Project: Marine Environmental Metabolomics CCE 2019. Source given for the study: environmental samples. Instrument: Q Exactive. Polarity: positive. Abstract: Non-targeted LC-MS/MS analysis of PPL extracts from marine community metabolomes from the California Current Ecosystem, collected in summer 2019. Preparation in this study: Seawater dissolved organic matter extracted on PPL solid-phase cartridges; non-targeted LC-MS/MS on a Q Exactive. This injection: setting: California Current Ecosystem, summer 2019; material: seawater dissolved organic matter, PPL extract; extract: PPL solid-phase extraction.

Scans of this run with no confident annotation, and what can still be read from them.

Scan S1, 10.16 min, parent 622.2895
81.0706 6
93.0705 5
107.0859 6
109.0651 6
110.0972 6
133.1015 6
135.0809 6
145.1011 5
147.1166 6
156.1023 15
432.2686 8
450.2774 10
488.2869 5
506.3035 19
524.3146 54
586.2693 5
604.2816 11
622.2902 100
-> Neutral losses: H2O to 604.2816, H3PO4 to 524.3146. Small ions: 156.1023 C8H14NO2+, 145.1011 C11H13+, 135.0809 C9H11O+, 133.1015 C10H13+, 110.0972 C7H12N+, 109.0651 C7H9O+, 107.0859 C8H11+, 93.0705 C7H9+, 81.0706 C6H9+. No formula scored well. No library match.

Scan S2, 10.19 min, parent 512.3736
75.0448 13 C3H7O2+
85.1018 12 C6H13+
86.0970 7 C5H12N+
89.0603 96
97.1018 3
104.1074 76 C5H14NO+
107.0706 6 C4H11O3+
109.1015 7 C8H13+
125.0000 4 C2H6O4P+
133.0861 46
151.0966 14 C6H15O4+
177.1122 12
184.0735 12 C5H15NO4P+
195.1228 53
243.2318 5 C15H31O2+
305.2691 6 C17H37O4+
349.2949 100
512.3719 16 precursor
-> Ion C25H55NO7P+, likely [M+H]+ of C25H54NO7P; structure open. Likely class: Glycerophospholipids. A better scan would help confirm this.
Possible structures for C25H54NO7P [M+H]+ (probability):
- 1-O-(2-methoxyhexadecyl)-glycerol-3-phosphocholine, CCCCCCCCCCCCCCC(COCC(O)COP(=O)([O-])OCC[N+](C)(C)C)OC (17%)
- not listed (83%)

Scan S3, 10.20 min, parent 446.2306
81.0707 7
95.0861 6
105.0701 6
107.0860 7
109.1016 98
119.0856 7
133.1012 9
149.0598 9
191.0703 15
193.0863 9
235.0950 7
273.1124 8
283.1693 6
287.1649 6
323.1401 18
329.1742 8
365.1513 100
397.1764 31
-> Small ions: 133.1012 C10H13+, 119.0856 C9H11+, 109.1016 C8H13+, 107.0860 C8H11+, 105.0701 C8H9+, 95.0861 C7H11+, 81.0707 C6H9+. No formula scored well. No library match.
